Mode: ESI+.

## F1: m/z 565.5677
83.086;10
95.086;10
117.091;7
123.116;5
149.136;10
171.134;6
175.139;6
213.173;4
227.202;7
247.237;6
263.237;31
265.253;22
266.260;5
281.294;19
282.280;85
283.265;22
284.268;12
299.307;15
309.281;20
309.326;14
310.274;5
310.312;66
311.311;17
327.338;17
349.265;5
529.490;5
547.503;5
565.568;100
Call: Ion formula probably C36H73N2O2+. Elutes at 8.9 min.
Structure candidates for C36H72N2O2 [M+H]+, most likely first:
- 21% N-[2-(hexadecanoylamino)ethyl]octadecanamide, CCCCCCCCCCCCCCCCCC(=O)NCCNC(=O)CCCCCCCCCCCCCCC
- 9% N-[4-(hexadecanoylamino)butyl]hexadecanamide, CCCCCCCCCCCCCCCC(=O)NCCCCNC(=O)CCCCCCCCCCCCCCC
- 4% 2-[2-(octadecanoylamino)ethyl]hexadecanamide, CCCCCCCCCCCCCCCCCC(=O)NCCC(CCCCCCCCCCCCCC)C(N)=O
- 66% not listed
Peaks:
- 565.568: C36H73N2O2+ (precursor)
- 327.338: C20H43N2O+
- 310.312: C20H40NO+
- 310.274: C19H36NO2+
- 309.281: C20H37O2+
- 299.307: C18H39N2O+
- 283.265: C18H35O2+
- 282.280: C18H36NO+
- 265.253: C18H33O+
- 263.237: C18H31O+
- 227.202: C14H27O2+
- 123.116: C9H15+
- 117.091: C6H13O2+
- 95.086: C7H11+
- 83.086: C6H11+

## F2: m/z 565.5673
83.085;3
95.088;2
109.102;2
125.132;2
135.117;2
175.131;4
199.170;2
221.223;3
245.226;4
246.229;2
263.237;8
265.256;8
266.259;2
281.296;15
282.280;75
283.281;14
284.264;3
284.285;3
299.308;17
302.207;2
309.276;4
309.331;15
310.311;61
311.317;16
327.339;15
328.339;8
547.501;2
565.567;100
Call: [M+H]+ of C36H72N2O2; probably N-[2-(hexadecanoylamino)ethyl]octadecanamide, CCCCCCCCCCCCCCCCCC(=O)NCCNC(=O)CCCCCCCCCCCCCCC or a near isomer. This scan alone may not settle the call. Elutes at 9.0 min.
Structure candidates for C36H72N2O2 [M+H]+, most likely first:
- 74% N-[2-(hexadecanoylamino)ethyl]octadecanamide, CCCCCCCCCCCCCCCCCC(=O)NCCNC(=O)CCCCCCCCCCCCCCC
- 26% not listed
Peaks:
- 565.567: C36H73N2O2+ (precursor)
- 327.339: C20H43N2O+
- 310.311: C20H40NO+
- 282.280: C18H36NO+
- 281.296: C18H37N2+
- 263.237: C18H31O+

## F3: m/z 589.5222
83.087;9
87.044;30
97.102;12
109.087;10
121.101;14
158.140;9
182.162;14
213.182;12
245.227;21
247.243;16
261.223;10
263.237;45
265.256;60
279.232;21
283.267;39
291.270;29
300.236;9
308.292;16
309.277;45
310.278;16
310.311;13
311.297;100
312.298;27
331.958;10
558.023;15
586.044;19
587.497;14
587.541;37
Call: Composition C38H69O4+; not identified further. This scan alone may not settle the call. Elutes at 9.0 min.

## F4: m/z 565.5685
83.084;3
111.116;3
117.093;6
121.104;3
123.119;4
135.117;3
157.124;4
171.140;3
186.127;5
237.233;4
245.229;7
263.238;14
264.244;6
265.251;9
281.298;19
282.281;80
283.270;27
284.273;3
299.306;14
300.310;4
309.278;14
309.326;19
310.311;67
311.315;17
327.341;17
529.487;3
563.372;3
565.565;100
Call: Ion formula probably C36H73N2O2+. Elutes at 9.0 min.
Structure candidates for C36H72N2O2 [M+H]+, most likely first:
- 20% N-[2-(hexadecanoylamino)ethyl]octadecanamide, CCCCCCCCCCCCCCCCCC(=O)NCCNC(=O)CCCCCCCCCCCCCCC
- 7% N-[4-(hexadecanoylamino)butyl]hexadecanamide, CCCCCCCCCCCCCCCC(=O)NCCCCNC(=O)CCCCCCCCCCCCCCC
- 73% not listed
Peaks:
- 565.565: C36H73N2O2+ (precursor)
- 310.311: C20H40NO+
- 309.326: C20H41N2+
- 309.278: C20H37O2+
- 299.306: C18H39N2O+
- 282.281: C18H36NO+
- 263.238: C18H31O+
- 237.233: C15H29N2+
- 157.124: C9H17O2+

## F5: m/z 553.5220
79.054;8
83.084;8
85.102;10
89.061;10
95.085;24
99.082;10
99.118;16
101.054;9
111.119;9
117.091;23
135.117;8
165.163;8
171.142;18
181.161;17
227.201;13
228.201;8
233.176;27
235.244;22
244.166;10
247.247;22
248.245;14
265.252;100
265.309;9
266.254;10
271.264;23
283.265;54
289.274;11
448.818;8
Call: Composition C35H69O4+; not identified further. This scan alone may not settle the call. Elutes at 9.0 min.

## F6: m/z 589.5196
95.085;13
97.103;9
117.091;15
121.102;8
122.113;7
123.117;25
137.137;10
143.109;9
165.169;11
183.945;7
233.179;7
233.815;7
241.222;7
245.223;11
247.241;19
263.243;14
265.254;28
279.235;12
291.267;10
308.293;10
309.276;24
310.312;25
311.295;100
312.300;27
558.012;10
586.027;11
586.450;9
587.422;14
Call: Ion formula probably C38H69O4+. Elutes at 8.9 min.
Peaks:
- 311.295: C20H39O2+
- 265.254: C18H33O+
- 123.117: C9H15+
- 121.102: C9H13+
- 117.091: C6H13O2+
- 95.085: C7H11+

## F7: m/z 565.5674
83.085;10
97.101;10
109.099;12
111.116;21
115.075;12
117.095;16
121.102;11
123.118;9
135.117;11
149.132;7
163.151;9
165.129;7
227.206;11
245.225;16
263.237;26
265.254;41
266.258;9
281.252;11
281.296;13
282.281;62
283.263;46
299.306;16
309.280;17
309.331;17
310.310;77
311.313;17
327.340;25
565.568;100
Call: Composition C36H73N2O2+; not identified further. Class: Fatty Acyls. This scan alone may not settle the call. Elutes at 8.9 min.
Peaks:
- 565.568: C36H73N2O2+ (precursor)
- 309.280: C20H37O2+
- 299.306: C18H39N2O+
- 283.263: C18H35O2+
- 282.281: C18H36NO+
- 281.296: C18H37N2+
- 265.254: C18H33O+
- 263.237: C18H31O+
- 165.129: C11H17O+
- 135.117: C10H15+
- 121.102: C9H13+
- 115.075: C6H11O2+
- 111.116: C8H15+
- 97.101: C7H13+
- 83.085: C6H11+

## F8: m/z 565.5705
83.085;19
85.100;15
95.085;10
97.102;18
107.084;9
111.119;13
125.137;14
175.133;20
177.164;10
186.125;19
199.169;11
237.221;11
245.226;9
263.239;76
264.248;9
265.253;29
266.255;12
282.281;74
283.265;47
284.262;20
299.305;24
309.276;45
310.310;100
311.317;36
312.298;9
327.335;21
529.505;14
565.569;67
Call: [M+H]+ of C36H72N2O2; a weak lead is N-[2-(hexadecanoylamino)ethyl]octadecanamide, CCCCCCCCCCCCCCCCCC(=O)NCCNC(=O)CCCCCCCCCCCCCCC or something close to it. This scan alone may not settle the call. Elutes at 8.9 min.
Structure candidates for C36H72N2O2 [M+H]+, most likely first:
- 65% N-[2-(hexadecanoylamino)ethyl]octadecanamide, CCCCCCCCCCCCCCCCCC(=O)NCCNC(=O)CCCCCCCCCCCCCCC
- 35% not listed
Peaks:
- 565.569: C36H73N2O2+ (precursor)
- 310.310: C20H40NO+
- 283.265: C18H35O2+
- 282.281: C18H36NO+
- 265.253: C18H33O+
- 263.239: C18H31O+
- 245.226: C18H29+
- 177.164: C13H21+
- 97.102: C7H13+

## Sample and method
Organism or sample type: Homo sapiens
MS platform: maXis
Study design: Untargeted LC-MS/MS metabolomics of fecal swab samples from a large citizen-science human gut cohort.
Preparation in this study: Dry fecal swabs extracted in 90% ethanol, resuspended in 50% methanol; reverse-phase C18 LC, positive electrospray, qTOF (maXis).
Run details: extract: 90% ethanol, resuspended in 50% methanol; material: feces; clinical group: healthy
Dataset: AmericanGut3K dataset
Keywords: Fecal
